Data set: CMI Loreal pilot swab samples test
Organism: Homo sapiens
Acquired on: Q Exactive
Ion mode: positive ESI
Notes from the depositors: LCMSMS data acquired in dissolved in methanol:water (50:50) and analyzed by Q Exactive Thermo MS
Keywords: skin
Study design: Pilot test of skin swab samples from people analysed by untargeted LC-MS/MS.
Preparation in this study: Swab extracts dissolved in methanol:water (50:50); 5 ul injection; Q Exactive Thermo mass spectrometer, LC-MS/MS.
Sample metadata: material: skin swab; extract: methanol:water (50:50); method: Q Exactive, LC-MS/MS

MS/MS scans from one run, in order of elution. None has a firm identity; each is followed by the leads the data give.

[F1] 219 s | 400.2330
59.0496 [11] C3H7O+
74.0967 [43]
81.0700 [10] C6H9+
83.0494 [12] C5H7O+
93.0699 [20] C7H9+
95.0492 [14] C6H7O+
95.0855 [17] C7H11+
97.0649 [11] C6H9O+
99.0441 [77] C5H7O2+
101.0597 [11] C5H9O2+
107.0856 [14] C8H11+
109.0649 [17] C7H9O+
111.0804 [16] C7H11O+
119.0856 [12] C9H11+
123.0808 [24] C8H11O+
125.0964 [18] C8H13O+
151.1121 [11] C10H15O+
155.1070 [13] C9H15O2+
165.0910 [26] C10H13O2+
183.1018 [49] C10H15O3+
209.1175 [17] C12H17O3+
223.1327 [14] C13H19O3+
259.1328 [100]
260.1364 [21]
267.1592 [14] C15H23O4+
277.1431 [12]
347.1855 [22] C20H27O5+ (loss of 2 H2O + NH3)
365.1967 [24] C20H29O6+ (loss of H2O + NH3)
Best ion formula, uncertain: C20H34NO7+. This scan alone may not settle the call. Confidence 0.79.

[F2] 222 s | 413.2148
69.0338 [9] C4H5O+
74.0967 [17]
85.0649 [13] C5H9O+
93.0700 [11] C7H9+
95.0855 [14] C7H11+
99.0442 [30] C5H7O2+
107.0857 [14] C8H11+
109.0649 [9] C7H9O+
111.0805 [13] C7H11O+
119.0859 [9] C9H11+
121.1015 [17] C9H13+
123.0808 [18] C8H11O+
125.0598 [9] C7H9O2+
125.0964 [17] C8H13O+
133.1018 [8] C10H13+
135.0809 [11] C9H11O+
137.0964 [9] C9H13O+
143.1068 [13] C8H15O2+
145.1014 [9] C11H13+
149.0962 [14] C10H13O+
163.0750 [10] C10H11O2+
165.0910 [8] C10H13O2+
167.1067 [11] C10H15O2+
183.1018 [13] C10H15O3+
209.1174 [18] C12H17O3+
351.2170 [15]
379.2471 [13]
413.2143 [100] C19H34NaO8+ precursor
C19H34NaO8+; most likely C19H34O8 as [M+Na]+. No structure assigned. Another ion of the same compound would help confirm this. Confidence 0.89.

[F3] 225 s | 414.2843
71.0494 [8] C4H7O+
71.0858 [6] C5H11+
74.0967 [15]
81.0700 [8] C6H9+
83.0857 [6] C6H11+
85.0649 [6] C5H9O+
89.0597 [18]
95.0855 [11] C7H11+
99.0441 [35] C5H7O2+
105.0335 [7] C7H5O+
107.0854 [13] C8H11+
109.0648 [8] C7H9O+
109.1013 [8] C8H13+
119.0857 [7] C9H11+
123.0805 [10] C8H11O+
125.0964 [11] C8H13O+
135.0806 [7] C9H11O+
139.0755 [10] C8H11O2+
147.1169 [7] C11H15+
149.0598 [100] C9H9O2+
153.0912 [8] C9H13O2+
165.0908 [6] C10H13O2+
181.0499 [9] C9H9O4+
183.1019 [11] C10H15O3+
193.0863 [13] C11H13O3+
209.1176 [11] C12H17O3+
293.1743 [6]
351.2159 [12] C20H31O5+ (loss of C2H9NO)
Best ion formula, uncertain: C22H40NO6+. Confidence 0.62.

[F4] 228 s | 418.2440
55.0548 [21] C4H7+
59.0497 [31] C3H7O+
67.0547 [17] C5H7+
71.0494 [46] C4H7O+
83.0494 [31] C5H7O+
83.0856 [41] C6H11+
91.8886 [20]
95.0856 [25] C7H11+
97.0650 [18] C6H9O+
97.1014 [41] C7H13+
99.0440 [100] C5H7O2+
107.0857 [30] C8H11+
109.0649 [18] C7H9O+
111.0807 [31] C7H11O+
123.0805 [17] C8H11O+
125.0964 [66] C8H13O+
141.0916 [18] C8H13O2+
149.0601 [40] C9H9O2+
157.0861 [32] C8H13O3+
171.1019 [24] C9H15O3+
175.0965 [23] C8H15O4+
189.1127 [37] C9H17O4+
213.1128 [60] C11H17O4+
227.1274 [63] C12H19O4+
231.1225 [42] C11H19O5+
245.1382 [67] C12H21O5+
383.2076 [22] C20H31O7+ (loss of H2O + NH3)
401.2174 [18] C20H33O8+ (loss of NH3)
Best ion formula, uncertain: C20H36NO8+. Confidence 0.87.

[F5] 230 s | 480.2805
55.0548 [10] C4H7+
67.0546 [12] C5H7+
97.1012 [33] C7H13+
107.0856 [16] C8H11+
109.1013 [35] C8H13+
110.1043 [7]
119.0857 [8] C9H11+
125.0963 [48] C8H13O+
135.0807 [8] C9H11O+
137.0964 [7] C9H13O+
155.1068 [28] C9H15O2+
171.1018 [17] C9H15O3+
173.1173 [32] C9H17O3+
189.1125 [33] C9H17O4+
227.1278 [100] C12H19O4+
228.1313 [19]
228.7362 [6]
229.1436 [9] C12H21O4+
245.1381 [52] C12H21O5+
246.1409 [7]
263.1233 [6]
267.1833 [6]
275.1488 [34] C13H23O6+
399.2373 [8] C21H35O7+ (loss of CH7NO3)
427.2325 [15] C22H35O8+ (loss of 2 H2O + NH3)
445.2412 [30]
446.2472 [9]
465.4349 [6]
Best ion formula, uncertain: C22H42NO10+.

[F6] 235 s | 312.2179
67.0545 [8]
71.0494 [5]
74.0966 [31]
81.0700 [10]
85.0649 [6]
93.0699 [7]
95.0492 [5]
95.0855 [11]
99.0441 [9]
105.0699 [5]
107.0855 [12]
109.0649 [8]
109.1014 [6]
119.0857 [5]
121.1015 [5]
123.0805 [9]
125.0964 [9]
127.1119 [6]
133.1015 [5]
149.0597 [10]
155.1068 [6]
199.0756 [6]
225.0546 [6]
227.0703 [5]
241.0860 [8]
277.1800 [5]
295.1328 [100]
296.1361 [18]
Fragments with one fitting formula: 155.1068 C9H15O2+, 133.1015 C10H13+, 127.1119 C8H15O+, 125.0964 C8H13O+, 123.0805 C8H11O+, 121.1015 C9H13+, 119.0857 C9H11+, 109.1014 C8H13+, 109.0649 C7H9O+, 107.0855 C8H11+, 105.0699 C8H9+, 99.0441 C5H7O2+, 95.0855 C7H11+, 95.0492 C6H7O+, 93.0699 C7H9+, 85.0649 C5H9O+, 81.0700 C6H9+, 74.0966 C4H12N+, 71.0494 C4H7O+, 67.0545 C5H7+.

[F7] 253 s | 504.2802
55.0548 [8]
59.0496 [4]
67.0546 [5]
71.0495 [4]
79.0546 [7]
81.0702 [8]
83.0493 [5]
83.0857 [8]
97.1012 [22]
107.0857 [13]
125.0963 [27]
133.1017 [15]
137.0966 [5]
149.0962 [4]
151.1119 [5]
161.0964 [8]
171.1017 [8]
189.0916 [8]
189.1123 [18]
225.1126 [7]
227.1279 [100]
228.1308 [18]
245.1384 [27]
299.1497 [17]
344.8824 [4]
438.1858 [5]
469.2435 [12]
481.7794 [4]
Formula candidates: C24H42NO10+ 0.88. Top candidate: [M+NH4]+ of C24H38O10. If C24H42NO10+: fragments: 469.2435 C24H37O9+, 299.1497 C15H23O6+, 245.1384 C12H21O5+, 227.1279 C12H19O4+, 225.1126 C12H17O4+, 189.1123 C9H17O4+, 189.0916 C12H13O2+, 171.1017 C9H15O3+, 161.0964 C11H13O+, 151.1119 C10H15O+, 149.0962 C10H13O+, 137.0966 C9H13O+, 133.1017 C10H13+, 125.0963 C8H13O+, 107.0857 C8H11+, 97.1012 C7H13+, 83.0857 C6H11+, 83.0493 C5H7O+, 81.0702 C6H9+, 79.0546 C6H7+, 71.0495 C4H7O+, 67.0546 C5H7+, 59.0496 C3H7O+, 55.0548 C4H7+. Mass differences fit H2O + NH3 to 469.2435.

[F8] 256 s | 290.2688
55.0548 [9] C4H7+
56.0500 [7] C3H6N+
57.0340 [7] C3H5O+
57.0703 [8] C4H9+
69.0702 [7] C5H9+
71.0494 [13] C4H7O+
71.0859 [8] C5H11+
81.0700 [22] C6H9+
83.0855 [9] C6H11+
85.0649 [7] C5H9O+
93.0700 [9] C7H9+
95.0856 [18] C7H11+
97.0649 [15] C6H9O+
99.0805 [8] C6H11O+
107.0856 [7] C8H11+
109.0650 [8] C7H9O+
119.0857 [8] C9H11+
121.1013 [12] C9H13+
122.0813 [7] C4H12NO3+
133.1015 [8] C10H13+
135.1170 [12] C10H15+
139.0756 [7]
145.1013 [8]
153.1275 [20] C10H17O+
157.0861 [12]
242.2474 [32] C15H32NO+ (loss of CH4O2)
273.1845 [10]
290.2690 [100] C16H36NO3+ precursor
Ion formula C16H36NO3+; adduct and structure open. This scan alone may not settle the call. Confidence 0.94.
Structure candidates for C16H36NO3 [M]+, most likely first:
- dodecyl-hydroxy-bis(2-hydroxyethyl)azanium, CCCCCCCCCCCC[N+](O)(CCO)CCO 30%
- other 70%

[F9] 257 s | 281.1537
81.0701 [19] C6H9+
82.9450 [13]
93.0699 [12] C7H9+
95.0856 [15] C7H11+
107.0492 [82] C7H7O+
107.0856 [14] C8H11+
109.0649 [13] C7H9O+
109.1013 [15] C8H13+
117.0699 [43] C9H9+
119.0493 [10] C8H7O+
123.0442 [30] C7H7O2+
131.0858 [15] C10H11+
133.0650 [100] C9H9O+
133.1015 [10] C10H13+
137.0965 [14] C9H13O+
139.1121 [19] C9H15O+
147.0806 [36] C10H11O+
163.0754 [11] C10H11O2+
171.1171 [12] C13H15+
175.1122 [11] C12H15O+
187.1121 [21] C13H15O+ (loss of C6H6O)
199.0758 [15] C13H11O2+ (loss of C6H10)
211.0756 [95] C14H11O2+ (loss of C5H10)
212.0789 [24]
213.0914 [21] C14H13O2+ (loss of C5H8)
225.0908 [24] C15H13O2+ (loss of C4H8)
263.1641 [19]
281.1536 [48] C19H21O2+ precursor
C19H21O2+; most likely C19H20O2 as [M+H]+. No structure assigned. Confidence 0.82.
Structure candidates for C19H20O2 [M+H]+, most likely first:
- Oc1ccc2cc1Oc1ccc(cc1)CCCC=CCC2 46%
- other 54%

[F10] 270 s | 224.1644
71.0858 [100] C5H11+
81.0700 [14] C6H9+
91.0541 [33] C7H7+
93.0699 [22] C7H9+
99.0804 [62] C6H11O+
105.0335 [23] C7H5O+
107.0856 [12] C8H11+
108.0808 [15] C7H10N+
109.0650 [12] C7H9O+
109.1013 [12] C8H13+
113.9638 [70]
126.0915 [50] C7H12NO+ (loss of C6H10O)
131.9745 [15]
141.9589 [60]
143.1068 [25] C8H15O2+ (loss of C5H7N)
143.9969 [14]
147.1170 [10] C11H15+ (loss of C2H7NO2)
149.0963 [12] C10H13O+ (loss of C3H9NO)
155.9747 [29]
159.9690 [34]
161.9697 [19]
162.0074 [16]
165.0545 [27]
177.9563 [30]
200.9727 [21]
206.1541 [13] C13H20NO+ (loss of H2O)
207.1382 [17] C13H19O2+ (loss of NH3)
224.1642 [64] C13H22NO2+ precursor
C13H22NO2+; most likely C13H21NO2 as [M+H]+. No structure assigned. Confidence 0.80.

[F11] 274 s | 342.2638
55.0547 [13] C4H7+
59.0496 [12] C3H7O+
71.0495 [12] C4H7O+
74.0966 [11] C4H12N+
80.9478 [12]
81.0701 [24] C6H9+
83.0492 [14] C5H7O+
83.0855 [15] C6H11+
85.0648 [14] C5H9O+
90.9766 [16]
93.0699 [30] C7H9+
95.0492 [16] C6H7O+
95.0855 [22] C7H11+
99.0441 [24] C5H7O2+
99.0804 [15] C6H11O+
105.0336 [58] C7H5O+
105.0700 [12] C8H9+
107.0855 [15] C8H11+
121.1013 [17] C9H13+
123.0807 [12] C8H11O+
125.0963 [17] C8H13O+
133.1012 [12] C10H13+
135.1173 [11] C10H15+
153.0907 [15] C9H13O2+
163.0752 [100] C10H11O2+
291.1954 [27]
307.1898 [14]
309.2059 [25]
Best ion formula, uncertain: C19H36NO4+. Confidence 0.87.

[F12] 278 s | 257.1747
55.0184 [4]
67.0546 [4]
71.0858 [7] C5H11+
79.0543 [5] C6H7+
81.0700 [49] C6H9+
85.1012 [3]
93.0698 [3]
95.0855 [46] C7H11+
96.0889 [4]
97.0648 [80] C6H9O+
98.0682 [4]
99.0804 [6] C6H11O+
105.0700 [3]
113.0962 [5] C7H13O+
121.1012 [3]
123.0805 [100] C8H11O+
124.0839 [9]
141.0912 [82] C8H13O2+
142.0945 [7]
144.1750 [4]
151.1119 [3]
172.2056 [9]
223.1692 [12]
241.1794 [5]
C14H25O4+; most likely C14H24O4 as [M+H]+. No structure assigned. Confidence 0.81.

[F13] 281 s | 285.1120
80.9480 [6]
91.0542 [29] C7H7+
91.8887 [3]
92.0575 [3]
95.0855 [4]
105.0335 [25] C7H5O+
149.0598 [100] C9H9O2+
150.0630 [13]
163.0752 [43] C10H11O2+
164.0791 [4]
251.1638 [5]
Tentatively 2-(2-phenylacetyl)oxyethyl benzoate, O=C(Cc1ccccc1)OCCOC(=O)c1ccccc1 (C17H16O4, [M+H]+). Confidence 0.50.
Structure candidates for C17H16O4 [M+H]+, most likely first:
- 2-(2-phenylacetyl)oxyethyl benzoate, O=C(Cc1ccccc1)OCCOC(=O)c1ccccc1 50%
- other 50%

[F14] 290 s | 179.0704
105.0336 [3]
111.9684 [11]
121.0285 [100] C7H5O2+ (loss of C3H6O)
122.0319 [5]
129.9790 [3]
139.9635 [3]
179.0704 [29] C10H11O3+ precursor
Best ion formula, uncertain: C10H11O3+. Confidence 0.83.

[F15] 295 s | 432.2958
67.0546 [5] C5H7+
69.0338 [5] C4H5O+
71.0494 [3]
74.0967 [12]
81.0702 [4] C6H9+
90.9765 [10]
99.0441 [4] C5H7O2+
105.0336 [11] C7H5O+
106.0156 [4]
107.0855 [14] C8H11+
109.1013 [5] C8H13+
119.0857 [100] C9H11+
120.0891 [13]
129.0548 [7] C6H9O3+
135.0807 [43] C9H11O+
136.0840 [5]
147.1953 [3]
149.0600 [5] C9H9O2+
163.0753 [15] C10H11O2+
189.1131 [3]
227.1276 [10] C12H19O4+
273.0871 [3]
276.8675 [3]
281.1389 [4]
367.4102 [3]
Best ion formula, uncertain: C22H42NO7+. Confidence 0.51.

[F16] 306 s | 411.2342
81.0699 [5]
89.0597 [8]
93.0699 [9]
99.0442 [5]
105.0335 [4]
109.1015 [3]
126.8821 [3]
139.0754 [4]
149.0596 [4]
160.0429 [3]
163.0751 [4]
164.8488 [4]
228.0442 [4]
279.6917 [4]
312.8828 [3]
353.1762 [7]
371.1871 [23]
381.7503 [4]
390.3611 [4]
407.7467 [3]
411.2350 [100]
Fragments with one fitting formula: 109.1015 C8H13+, 99.0442 C5H7O2+, 93.0699 C7H9+, 89.0597 C4H9O2+, 81.0699 C6H9+.

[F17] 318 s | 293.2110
55.0183 [26] C3H3O+
55.0547 [17] C4H7+
67.0545 [17] C5H7+
69.0702 [15] C5H9+
71.0858 [20] C5H11+
80.9480 [17]
81.0700 [24] C6H9+
83.0856 [13] C6H11+
90.9766 [100]
91.0543 [12] C7H7+
93.0700 [17] C7H9+
95.0491 [26] C6H7O+
95.0856 [20] C7H11+
97.1012 [16] C7H13+
99.0803 [13] C6H11O+
105.0701 [13] C8H9+
107.0855 [14] C8H11+
121.1013 [15] C9H13+
125.0963 [67] C8H13O+
133.1015 [12] C10H13+
137.0965 [14] C9H13O+
149.0962 [16] C10H13O+
151.1117 [25] C10H15O+
158.9642 [40]
163.1115 [15] C11H15O+
177.1275 [16] C12H17O+
275.2009 [23] C18H27O2+ (loss of H2O)
293.2105 [50] C18H29O3+ precursor
Ion formula C18H29O3+; adduct and structure open. Confidence 1.00.

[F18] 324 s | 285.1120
57.0704 [11] C4H9+
58.0656 [4]
71.0858 [5] C5H11+
80.9480 [5]
81.0700 [6] C6H9+
93.0700 [4] C7H9+
95.0855 [6] C7H11+
97.0649 [3]
105.0336 [100] C7H5O+
106.0368 [7]
107.0855 [3]
109.1013 [4]
127.1119 [4]
141.1279 [8]
163.0753 [95] C10H11O2+
164.0788 [12]
215.1793 [3]
233.1898 [9]
251.2007 [24]
269.2116 [11]
Tentatively CC(COC(=O)c1ccccc1)OC(=O)c1ccccc1 (C17H16O4, [M+H]+). Class: Benzene and substituted derivatives. Confidence 0.64.
Structure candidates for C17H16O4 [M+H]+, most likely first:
- CC(COC(=O)c1ccccc1)OC(=O)c1ccccc1 64%
- 3-benzoyloxypropyl benzoate, O=C(OCCCOC(=O)c1ccccc1)c1ccccc1 14%
- other 22%

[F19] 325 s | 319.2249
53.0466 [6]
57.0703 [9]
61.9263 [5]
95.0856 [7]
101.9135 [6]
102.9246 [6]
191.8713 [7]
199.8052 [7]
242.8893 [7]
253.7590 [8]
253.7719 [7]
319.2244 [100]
Best ion formula, uncertain: C18H32NaO3+. Another ion of the same compound would help confirm this.
